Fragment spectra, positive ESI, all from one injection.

spec = Spectrum(spectrum=1, parent_mz=273.0758, precursor_charge="1+", peaks=[(55.0548,2),(71.0860,2),(81.0699,5),(84.0808,3),(95.0490,14,"C6H7O+"),(107.0492,28,"C7H7O+"),(121.0290,4,"C7H5O2+"),(123.0440,94,"C7H7O2+"),(124.0471,10),(135.0801,2),(151.0393,29,"C8H7O3+"),(152.0423,2),(153.0181,12,"C7H5O4+"),(179.0340,54,"C9H7O4+ (loss of C6H6O)"),(180.0370,6),(227.0701,20,"C14H11O3+ (loss of CH2O2)"),(228.0723,3),(232.9286,6),(245.0809,2),(255.0651,30,"C15H11O4+ (loss of H2O)"),(256.0687,6),(273.0754,100,"precursor")])
Call: [M+H]+ of C15H12O5; best candidate, uncertain: BIDD:ER0071, O=C1c2c(O)cc(O)cc2OCC1c1ccc(O)cc1. Confidence 0.52. RT = 3.4 min.
Ranked candidates for C15H12O5 [M+H]+: BIDD:ER0071, O=C1c2c(O)cc(O)cc2OCC1c1ccc(O)cc1: 0.52; 6-Hydroxydihydrodaidzein, O=C1c2cc(O)c(O)cc2OCC1c1ccc(O)cc1: 0.18; 8-Hydroxydihydrodaidzein, O=C1c2ccc(O)c(O)c2OCC1c1ccc(O)cc1: 0.05; 7,8-dihydroxy-3-(4-hydroxyphenyl)-3,4-dihydrochromen-2-one, O=C1Oc2c(ccc(O)c2O)CC1c1ccc(O)cc1: 0.04; other: 0.21

spec = Spectrum(spectrum=2, parent_mz=607.3126, precursor_charge="1+", peaks=[(86.0965,3),(124.0757,12,"C7H10NO+"),(164.0707,4),(180.1020,100,"C10H14NO2+"),(181.1056,11),(303.1698,45,"C17H23N2O3+"),(304.1732,9),(315.1322,3),(410.1316,5,"C21H20N3O6+")])
Call: C33H43N4O7+; most likely C33H42N4O7 as [M+H]+. No structure assigned. Confidence 0.89. RT = 3.5 min

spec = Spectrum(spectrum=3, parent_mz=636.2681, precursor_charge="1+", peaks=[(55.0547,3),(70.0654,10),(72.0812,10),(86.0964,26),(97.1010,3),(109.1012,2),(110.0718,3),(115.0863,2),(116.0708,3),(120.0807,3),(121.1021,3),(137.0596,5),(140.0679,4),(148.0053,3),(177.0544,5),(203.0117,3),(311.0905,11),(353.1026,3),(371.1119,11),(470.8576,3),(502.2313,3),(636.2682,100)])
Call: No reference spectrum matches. No formula scored well. By mass alone: 121.1021 C9H13+, 120.0807 C8H10N+, 116.0708 C5H10NO2+, 115.0863 C5H11N2O+, 109.1012 C8H13+, 97.1010 C7H13+, 86.0964 C5H12N+, 72.0812 C4H10N+, 70.0654 C4H8N+, 55.0547 C4H7+. Commonly read as 86.0964 (leucine or isoleucine immonium), 70.0654 (proline immonium), though other structures fit. RT = 3.5 min

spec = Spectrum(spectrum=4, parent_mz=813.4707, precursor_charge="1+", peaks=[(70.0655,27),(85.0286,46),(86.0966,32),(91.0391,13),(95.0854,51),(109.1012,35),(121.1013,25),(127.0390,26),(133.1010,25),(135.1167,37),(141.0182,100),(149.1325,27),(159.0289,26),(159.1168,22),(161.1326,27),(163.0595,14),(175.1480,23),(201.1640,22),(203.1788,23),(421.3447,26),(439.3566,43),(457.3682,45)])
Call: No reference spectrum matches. No formula scored well. By mass alone: 161.1326 C12H17+, 159.1168 C12H15+, 149.1325 C11H17+, 135.1167 C10H15+, 133.1010 C10H13+, 121.1013 C9H13+, 109.1012 C8H13+, 95.0854 C7H11+, 91.0391 C3H7O3+, 86.0966 C5H12N+, 85.0286 C4H5O2+, 70.0655 C4H8N+. Commonly read as 86.0966 (leucine or isoleucine immonium), 70.0655 (proline immonium), though other structures fit. RT = 3.5 min

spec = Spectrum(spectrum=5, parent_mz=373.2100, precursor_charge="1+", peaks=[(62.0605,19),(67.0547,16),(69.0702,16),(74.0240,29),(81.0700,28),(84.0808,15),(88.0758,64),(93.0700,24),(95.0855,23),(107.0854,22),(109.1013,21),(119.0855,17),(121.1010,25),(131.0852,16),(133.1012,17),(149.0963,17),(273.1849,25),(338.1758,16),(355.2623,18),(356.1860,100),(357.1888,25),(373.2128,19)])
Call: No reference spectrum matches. Tentative formulas, best first: C21H29N2O4+ 0.54. If C21H29N2O4+: fragment formulas: 356.1860 C21H26NO4+, 338.1758 C21H24NO3+, 273.1849 C18H25O2+, 149.0963 C10H13O+, 133.1012 C10H13+, 131.0852 C10H11+, 121.1010 C9H13+, 119.0855 C9H11+, 109.1013 C8H13+, 107.0854 C8H11+, 95.0855 C7H11+, 93.0700 C7H9+, 88.0758 C4H10NO+, 84.0808 C5H10N+, 81.0700 C6H9+, 74.0240 C2H4NO2+, 69.0702 C5H9+, 67.0547 C5H7+, 62.0605 C2H8NO+. RT = 3.5 min

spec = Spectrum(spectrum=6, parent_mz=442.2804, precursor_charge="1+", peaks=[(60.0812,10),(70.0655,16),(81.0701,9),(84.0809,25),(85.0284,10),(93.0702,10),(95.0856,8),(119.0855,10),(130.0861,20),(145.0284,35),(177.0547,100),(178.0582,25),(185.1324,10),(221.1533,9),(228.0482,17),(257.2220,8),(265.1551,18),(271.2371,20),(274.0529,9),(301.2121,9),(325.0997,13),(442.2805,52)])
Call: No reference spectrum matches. No formula scored well. By mass alone: 119.0855 C9H11+, 95.0856 C7H11+, 93.0702 C7H9+, 85.0284 C4H5O2+, 84.0809 C5H10N+, 81.0701 C6H9+, 70.0655 C4H8N+, 60.0812 C3H10N+. Commonly read as 84.0809 (lysine or pipecolate immonium), 70.0655 (proline immonium), though other structures fit. RT = 3.5 min

spec = Spectrum(spectrum=7, parent_mz=649.2730, precursor_charge="1+", peaks=[(70.0654,5,"C4H8N+"),(72.0811,5,"C4H10N+"),(86.0965,16,"C5H12N+"),(137.0597,10,"C8H9O2+"),(140.0681,5),(155.0699,11,"C8H11O3+"),(167.0704,26,"C9H11O3+"),(177.0547,41,"C10H9O3+"),(191.0704,5,"C11H11O3+"),(201.0546,89,"C12H9O3+"),(202.0574,12),(213.0545,37,"C13H9O3+"),(231.0647,20,"C13H11O4+"),(303.0638,37,"C19H11O4+"),(304.0709,6),(307.0955,5,"C19H15O4+"),(320.0667,15,"C19H12O5+•"),(335.0914,73,"C20H15O5+"),(336.0943,11),(355.1193,17,"C20H19O6+"),(367.1176,100,"C21H19O6+"),(368.1225,19)])
Call: C35H41N2O10+; most likely C35H40N2O10 as [M+H]+. No structure assigned. Confidence 0.85. RT = 3.5 min.
Ranked candidates for C35H40N2O10 [M+H]+: COc1cc(C=CC(=O)NCCCCNC(=O)C=Cc2cc(OC)c3c(c2)C(CO)C(c2cc(OC)c(O)c(OC)c2)O3)ccc1O (in silico): 0.10; other: 0.90

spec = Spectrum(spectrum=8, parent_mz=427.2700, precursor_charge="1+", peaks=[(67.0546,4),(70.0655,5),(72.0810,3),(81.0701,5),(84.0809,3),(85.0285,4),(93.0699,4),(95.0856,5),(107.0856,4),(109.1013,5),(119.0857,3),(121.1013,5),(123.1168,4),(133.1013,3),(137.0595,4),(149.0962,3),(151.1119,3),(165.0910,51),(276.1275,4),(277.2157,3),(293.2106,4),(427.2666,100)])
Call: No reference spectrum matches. Tentative formulas, best first: C24H35N4O3+ 0.10. By mass alone: 133.1013 C10H13+, 123.1168 C9H15+, 121.1013 C9H13+, 119.0857 C9H11+, 109.1013 C8H13+, 107.0856 C8H11+, 95.0856 C7H11+, 93.0699 C7H9+, 85.0285 C4H5O2+, 84.0809 C5H10N+, 81.0701 C6H9+, 72.0810 C4H10N+, 70.0655 C4H8N+, 67.0546 C5H7+. RT = 3.5 min

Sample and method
Organism: Mus musculus
Instrument: Q Exactive
Preparation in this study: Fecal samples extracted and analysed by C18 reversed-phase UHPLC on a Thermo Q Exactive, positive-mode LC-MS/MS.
This injection: strain: C57BL/6N; medium: regular chow diet; method: C18 RP UHPLC, Q Exactive, positive mode; material: feces; treatment: control (no sleep disruption); time: before sleep disruption; latitude and longitude as deposited: 42.06 N, 87.67 W
Data set: ONR MouseStudy
